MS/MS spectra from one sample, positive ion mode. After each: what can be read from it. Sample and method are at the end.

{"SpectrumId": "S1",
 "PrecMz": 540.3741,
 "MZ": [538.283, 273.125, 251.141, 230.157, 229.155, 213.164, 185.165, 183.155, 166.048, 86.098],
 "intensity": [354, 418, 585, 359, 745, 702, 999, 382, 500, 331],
 "annotation": ["", "C15H17N2O3+", "C13H19N2O3+", "", "C11H21N2O3+", "C16H21+", "C10H21N2O+", "", "", ""]}
Result: Ion formula probably C27H50N5O6+. The call may need more than this one scan. Observed at 3.8 min.
Possible structures for C27H49N5O6 [M+H]+ (probability): CCCCCCCCCCCC(=O)NC(CC(N)=O)C(=O)NC(CCC(N)=O)C(=O)NC(C=O)CC(C)C (0.35) | none of these (0.65)

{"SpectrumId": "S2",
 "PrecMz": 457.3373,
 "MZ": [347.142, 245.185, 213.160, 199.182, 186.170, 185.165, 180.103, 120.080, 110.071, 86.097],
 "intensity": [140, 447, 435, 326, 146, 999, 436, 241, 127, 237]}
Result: Small ions: 120.080 C8H10N+, 110.071 C5H8N3+, 86.097 C5H12N+. Commonly read as 120.080 (phenylalanine immonium), 86.097 (leucine or isoleucine immonium), though other structures fit. Observed at 3.8 min.

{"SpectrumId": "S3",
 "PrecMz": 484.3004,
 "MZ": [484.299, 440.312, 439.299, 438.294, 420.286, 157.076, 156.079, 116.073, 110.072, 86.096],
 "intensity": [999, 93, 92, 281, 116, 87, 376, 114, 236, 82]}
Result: Losses from the precursor: CO2 to 440.312, CH2O2 to 438.294, CH2O2 + H2O to 420.286. Small ions: 157.076 C10H9N2+, 86.096 C5H12N+. Commonly read as 86.096 (leucine or isoleucine immonium), though other structures fit. Tentative formulas, best first: C24H42N3O7+ (66% of fragment height). Observed at 3.8 min.

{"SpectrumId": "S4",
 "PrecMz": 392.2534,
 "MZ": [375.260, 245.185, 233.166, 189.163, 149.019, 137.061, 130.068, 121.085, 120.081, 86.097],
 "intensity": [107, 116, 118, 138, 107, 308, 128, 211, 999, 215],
 "annotation": ["", "C12H25N2O3+", "C14H21N2O+", "C14H21+", "", "", "", "", "C8H10N+", "C5H12N+"]}
Result: Ion formula probably C21H34N3O4+. Observed at 3.8 min.
Possible structures for C21H33N3O4 [M+H]+ (probability): Phe-Ile-Ile, CCC(C)C(NC(=O)C(NC(=O)C(N)Cc1ccccc1)C(C)CC)C(=O)O (0.14) | Phe-Leu-Ile, CCC(C)C(NC(=O)C(CC(C)C)NC(=O)C(N)Cc1ccccc1)C(=O)O (0.11) | Phe-Leu-Leu, CC(C)CC(NC(=O)C(CC(C)C)NC(=O)C(N)Cc1ccccc1)C(=O)O (0.08) | Phe-Ile-Leu, CCC(C)C(NC(=O)C(N)Cc1ccccc1)C(=O)NC(CC(C)C)C(=O)O (0.07) | Leu-Phe-Leu, CC(C)CC(N)C(=O)NC(Cc1ccccc1)C(=O)NC(CC(C)C)C(=O)O (0.05) | none of these (0.55)

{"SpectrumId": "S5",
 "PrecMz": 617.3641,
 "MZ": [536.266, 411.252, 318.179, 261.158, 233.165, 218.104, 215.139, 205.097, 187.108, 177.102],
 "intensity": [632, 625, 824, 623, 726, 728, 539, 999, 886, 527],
 "annotation": ["", "", "", "", "C14H21N2O+", "", "C10H19N2O3+", "C11H13N2O2+", "C8H15N2O3+", "C10H13N2O+"]}
Result: Ion formula probably C31H49N6O7+. This scan alone may not settle the call. Observed at 3.9 min.

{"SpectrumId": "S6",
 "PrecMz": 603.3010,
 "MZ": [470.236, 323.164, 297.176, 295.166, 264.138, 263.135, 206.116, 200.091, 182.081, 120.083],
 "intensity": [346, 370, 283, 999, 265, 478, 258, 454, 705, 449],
 "annotation": ["C21H34N4O8+•", "C21H23O3+", "", "C15H23N2O4+", "C18H18NO+", "C9H19N4O5+", "", "C7H12N4O3+•", "C9H12NO3+", ""]}
Result: C30H43N4O9+; most likely C30H42N4O9 as [M+H]+. No structure assigned. This scan alone may not settle the call. Observed at 4.0 min.

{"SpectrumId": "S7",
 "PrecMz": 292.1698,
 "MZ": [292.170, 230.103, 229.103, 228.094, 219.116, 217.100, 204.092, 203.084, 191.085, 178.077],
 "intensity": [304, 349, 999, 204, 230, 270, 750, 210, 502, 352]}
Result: Ion formula probably C20H22NO+. This scan alone may not settle the call. Observed at 4.0 min.

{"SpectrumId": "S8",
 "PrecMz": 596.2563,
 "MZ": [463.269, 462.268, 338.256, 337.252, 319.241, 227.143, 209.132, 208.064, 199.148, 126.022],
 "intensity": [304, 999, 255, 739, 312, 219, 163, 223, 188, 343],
 "annotation": ["", "C22H40NO9+", "", "C24H33O+", "", "C16H19O+", "C16H17+", "C7H14NO4S+", "C15H19+", "C2H8NO3S+"]}
Result: [M+H]+ of C26H45NO10S2; a weak lead is 3-Sulfocholyltaurine, CC(CCC(=O)NCCS(=O)(=O)O)C1CCC2C3C(O)CC4CC(OS(=O)(=O)O)CCC4(C)C3CC(O)C12C or something close to it. Class: Steroids and steroid derivatives. Observed at 4.0 min.
Possible structures for C26H45NO10S2 [M+H]+ (probability): 3-Sulfocholyltaurine, CC(CCC(=O)NCCS(=O)(=O)O)C1CCC2C3C(O)CC4CC(OS(=O)(=O)O)CCC4(C)C3CC(O)C12C (0.40) | CC(CCC(=O)NCCS(=O)(=O)O)C1CCC2C3C(OS(=O)(=O)O)CC4CC(O)CCC4(C)C3CC(O)C12C (0.13) | CC(CCC(=O)NCCS(=O)(=O)O)C1CCC2C3C(OS(=O)(=O)O)C(O)C4CC(O)CCC4(C)C3CCC12C (0.06) | none of these (0.41)

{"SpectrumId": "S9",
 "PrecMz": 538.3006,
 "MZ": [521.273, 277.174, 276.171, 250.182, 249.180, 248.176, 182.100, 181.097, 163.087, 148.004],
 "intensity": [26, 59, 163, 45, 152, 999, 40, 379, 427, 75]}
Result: No confident match or formula. Observed at 4.0 min.

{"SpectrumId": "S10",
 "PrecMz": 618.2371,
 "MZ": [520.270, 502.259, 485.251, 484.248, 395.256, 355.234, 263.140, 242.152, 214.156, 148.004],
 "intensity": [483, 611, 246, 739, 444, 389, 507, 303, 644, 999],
 "annotation": ["C26H43NNaO6S+", "", "", "", "", "C16H35O8+", "", "C14H21NNaO+", "C13H21NNa+", ""]}
Result: C26H45NNaO10S2+; most likely C26H45NO10S2 as [M+Na]+. No structure assigned. Class: Steroids and steroid derivatives. Observed at 4.1 min.
Possible structures for C26H45NO10S2 [M+Na]+ (probability): 3-Sulfocholyltaurine, CC(CCC(=O)NCCS(=O)(=O)O)C1CCC2C3C(O)CC4CC(OS(=O)(=O)O)CCC4(C)C3CC(O)C12C (0.26) | CC(CCC(=O)NCCS(=O)(=O)O)C1CCC2C3C(OS(=O)(=O)O)CC4CC(O)CCC4(C)C3CC(O)C12C (0.04) | none of these (0.70)

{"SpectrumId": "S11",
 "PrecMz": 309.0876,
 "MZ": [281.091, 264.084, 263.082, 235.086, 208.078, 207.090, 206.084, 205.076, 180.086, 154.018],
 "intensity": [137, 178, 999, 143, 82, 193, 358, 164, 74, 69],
 "annotation": ["C16H13N2O3+", "", "C16H11N2O2+", "C15H11N2O+", "", "", "C14H10N2+•", "C14H9N2+", "", ""]}
Result: [M+H]+ of C17H12N2O4, probably Flazin, O=C(O)c1cc2c([nH]c3ccccc32)c(-c2ccc(CO)o2)n1. Class: Harmala alkaloids. Observed at 4.1 min.
Possible structures for C17H12N2O4 [M+H]+ (probability): Flazin, O=C(O)c1cc2c([nH]c3ccccc32)c(-c2ccc(CO)o2)n1 (0.78) | none of these (0.22)

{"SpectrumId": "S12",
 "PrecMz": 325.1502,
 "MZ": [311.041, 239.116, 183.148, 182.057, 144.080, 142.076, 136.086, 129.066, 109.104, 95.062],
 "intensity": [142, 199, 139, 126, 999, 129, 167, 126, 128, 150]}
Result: Small ions: 129.066 C5H9N2O2+. Observed at 4.2 min.

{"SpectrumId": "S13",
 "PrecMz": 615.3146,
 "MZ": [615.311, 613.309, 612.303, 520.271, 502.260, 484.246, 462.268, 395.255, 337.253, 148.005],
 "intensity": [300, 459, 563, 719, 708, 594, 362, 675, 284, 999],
 "annotation": ["C33H44N4NaO6+ (precursor)", "", "", "C31H38NO6+", "", "", "", "", "C24H33O+", ""]}
Result: Composition C33H44N4NaO6+; not identified further. Class: Tetrapyrroles and derivatives. This scan alone may not settle the call. Observed at 4.2 min.

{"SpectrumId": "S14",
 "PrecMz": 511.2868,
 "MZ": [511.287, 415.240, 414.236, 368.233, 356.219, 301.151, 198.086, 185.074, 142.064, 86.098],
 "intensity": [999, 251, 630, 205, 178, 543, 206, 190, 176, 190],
 "annotation": ["C26H40N4NaO5+ (precursor)", "", "C21H33N3NaO4+", "", "", "C12H21N4O5+", "C6H13N3NaO3+", "", "C10H8N+", ""]}
Result: Ion formula probably C26H40N4NaO5+. Another ion of the same compound would help confirm this. Observed at 4.2 min.

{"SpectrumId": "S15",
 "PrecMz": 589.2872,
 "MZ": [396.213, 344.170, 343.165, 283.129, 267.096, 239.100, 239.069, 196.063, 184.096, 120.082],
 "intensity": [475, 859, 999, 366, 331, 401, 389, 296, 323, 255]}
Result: No confident match or formula. Observed at 4.2 min.

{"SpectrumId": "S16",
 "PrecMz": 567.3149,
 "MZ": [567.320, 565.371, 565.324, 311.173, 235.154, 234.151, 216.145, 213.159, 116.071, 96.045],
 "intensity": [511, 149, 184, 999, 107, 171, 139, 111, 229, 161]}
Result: Small ions: 116.071 C5H10NO2+, 96.045 C5H6NO+. Observed at 4.3 min.

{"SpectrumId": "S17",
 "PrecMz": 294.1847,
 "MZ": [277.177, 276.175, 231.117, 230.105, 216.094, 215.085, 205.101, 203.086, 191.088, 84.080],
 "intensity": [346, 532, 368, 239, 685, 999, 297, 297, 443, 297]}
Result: C20H24NO+; most likely C20H23NO as [M+H]+. No structure assigned. Much of the strong signal is not assigned to this ion. Observed at 4.3 min.

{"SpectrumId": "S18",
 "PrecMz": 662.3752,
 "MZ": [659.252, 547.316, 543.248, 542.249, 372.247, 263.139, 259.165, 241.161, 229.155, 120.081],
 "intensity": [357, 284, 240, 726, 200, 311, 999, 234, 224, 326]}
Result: Small ions: 120.081 C8H10N+. Commonly read as 120.081 (phenylalanine immonium), though other structures fit. Observed at 4.3 min.

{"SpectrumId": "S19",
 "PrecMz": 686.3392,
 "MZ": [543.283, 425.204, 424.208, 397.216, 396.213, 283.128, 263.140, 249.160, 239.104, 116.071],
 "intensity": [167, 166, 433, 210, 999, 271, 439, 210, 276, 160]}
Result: Small ions: 116.071 C5H10NO2+. Observed at 4.4 min.

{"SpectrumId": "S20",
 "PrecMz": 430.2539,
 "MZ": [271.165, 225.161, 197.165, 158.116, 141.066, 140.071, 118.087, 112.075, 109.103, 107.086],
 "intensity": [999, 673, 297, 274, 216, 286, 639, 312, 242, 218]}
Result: Small ions: 141.066 C6H9N2O2+, 140.071 C7H10NO2+, 118.087 C5H12NO2+, 107.086 C8H11+. Observed at 4.4 min.

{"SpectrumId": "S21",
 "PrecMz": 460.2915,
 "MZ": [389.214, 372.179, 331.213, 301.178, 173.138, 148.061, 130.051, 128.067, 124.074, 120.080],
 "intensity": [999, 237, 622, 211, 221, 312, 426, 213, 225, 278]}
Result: Ion formula probably C23H42NO8+. This scan alone may not settle the call. Observed at 4.5 min.

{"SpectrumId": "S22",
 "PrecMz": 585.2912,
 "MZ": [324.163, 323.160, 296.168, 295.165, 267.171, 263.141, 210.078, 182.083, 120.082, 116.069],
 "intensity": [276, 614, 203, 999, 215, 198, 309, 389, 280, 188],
 "annotation": ["", "C16H23N2O5+", "", "C15H23N2O4+", "C14H23N2O3+", "C17H17N3+•", "C10H12NO4+", "C12H10N2+•", "", ""]}
Result: C30H41N4O8+; most likely C30H40N4O8 as [M+H]+. No structure assigned. This scan alone may not settle the call. Observed at 4.5 min.

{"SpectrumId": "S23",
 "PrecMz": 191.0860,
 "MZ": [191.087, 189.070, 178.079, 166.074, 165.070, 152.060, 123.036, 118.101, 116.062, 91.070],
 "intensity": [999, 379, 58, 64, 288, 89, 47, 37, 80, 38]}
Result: Ion formula probably C15H11+. Observed at 4.6 min.

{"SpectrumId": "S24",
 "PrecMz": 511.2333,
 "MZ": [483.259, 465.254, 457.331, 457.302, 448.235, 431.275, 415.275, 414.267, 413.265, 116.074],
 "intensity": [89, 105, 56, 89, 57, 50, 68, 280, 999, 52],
 "annotation": ["", "", "", "", "", "C24H40NaO5+", "", "", "C24H38NaO4+", ""]}
Result: [M+Na]+ of C24H40O8S; a weak lead is Cholic acid 3-sulfate, CC(CCC(=O)O)C1CCC2C3C(O)CC4CC(OS(=O)(=O)O)CCC4(C)C3CC(O)C12C or something close to it. Observed at 4.7 min.
Possible structures for C24H40O8S [M+Na]+ (probability): Cholic acid 3-sulfate, CC(CCC(=O)O)C1CCC2C3C(O)CC4CC(OS(=O)(=O)O)CCC4(C)C3CC(O)C12C (0.13) | none of these (0.87)

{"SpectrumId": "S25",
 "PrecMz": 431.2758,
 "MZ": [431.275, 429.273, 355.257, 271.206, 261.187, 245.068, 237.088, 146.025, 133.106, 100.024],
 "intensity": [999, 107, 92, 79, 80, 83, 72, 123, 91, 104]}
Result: Ion formula probably C24H40NaO5+. This scan alone may not settle the call. Observed at 4.7 min.

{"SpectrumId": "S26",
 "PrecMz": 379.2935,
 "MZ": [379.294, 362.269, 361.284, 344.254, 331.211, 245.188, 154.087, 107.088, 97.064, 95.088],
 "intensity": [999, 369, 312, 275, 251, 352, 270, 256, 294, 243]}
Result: Ion formula probably C22H39N2O3+. This scan alone may not settle the call. Observed at 4.8 min.

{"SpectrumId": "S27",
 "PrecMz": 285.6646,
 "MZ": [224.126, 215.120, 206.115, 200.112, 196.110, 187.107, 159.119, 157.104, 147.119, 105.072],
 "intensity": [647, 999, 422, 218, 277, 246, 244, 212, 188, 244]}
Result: No annotation. Observed at 4.9 min.

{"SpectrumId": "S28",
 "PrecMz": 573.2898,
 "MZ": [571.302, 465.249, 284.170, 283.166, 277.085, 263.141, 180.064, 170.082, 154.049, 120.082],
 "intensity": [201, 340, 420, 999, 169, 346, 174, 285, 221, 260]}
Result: Small ions: 170.082 C8H12NO3+, 120.082 C8H10N+. Commonly read as 120.082 (phenylalanine immonium), though other structures fit. Observed at 5.0 min.

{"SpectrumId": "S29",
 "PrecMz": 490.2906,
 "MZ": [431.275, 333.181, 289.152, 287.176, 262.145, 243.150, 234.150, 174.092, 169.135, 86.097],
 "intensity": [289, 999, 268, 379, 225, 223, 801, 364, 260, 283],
 "annotation": ["", "C18H25N2O4+", "", "C17H23N2O2+", "C15H20NO3+", "C15H19N2O+", "C14H20NO2+", "C11H12NO+", "C9H17N2O+", "C5H12N+"]}
Result: Ion formula probably C26H40N3O6+. Observed at 5.0 min.

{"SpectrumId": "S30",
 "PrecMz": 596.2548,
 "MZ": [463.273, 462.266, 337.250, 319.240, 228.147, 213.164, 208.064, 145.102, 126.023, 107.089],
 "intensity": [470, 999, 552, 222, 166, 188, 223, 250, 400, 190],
 "annotation": ["C23H43O7S+", "", "", "", "", "C16H21+", "C7H14NO4S+", "C11H13+", "C2H8NO3S+", ""]}
Result: C26H46NO10S2+; most likely C26H45NO10S2 as [M+H]+. No structure assigned. Class: Steroids and steroid derivatives. Observed at 5.0 min.
Possible structures for C26H45NO10S2 [M+H]+ (probability): 3-Sulfocholyltaurine, CC(CCC(=O)NCCS(=O)(=O)O)C1CCC2C3C(O)CC4CC(OS(=O)(=O)O)CCC4(C)C3CC(O)C12C (0.31) | CC(CCC(=O)NCCS(=O)(=O)O)C1CCC2C3C(OS(=O)(=O)O)CC4CC(O)CCC4(C)C3CC(O)C12C (0.10) | CC(CCC(=O)NCCS(=O)(=O)O)C1CCC2C3C(OS(=O)(=O)O)C(O)C4CC(O)CCC4(C)C3CCC12C (0.06) | none of these (0.53)

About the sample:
Source: Mus musculus
Acquired on: maXis
Sample metadata: time: day of treatment: d5; treatment stage: Treatment; treatment: drinking water only (control); method: C18 reverse phase, positive ESI LC-MS/MS; material: feces
Tags: Metabolomics
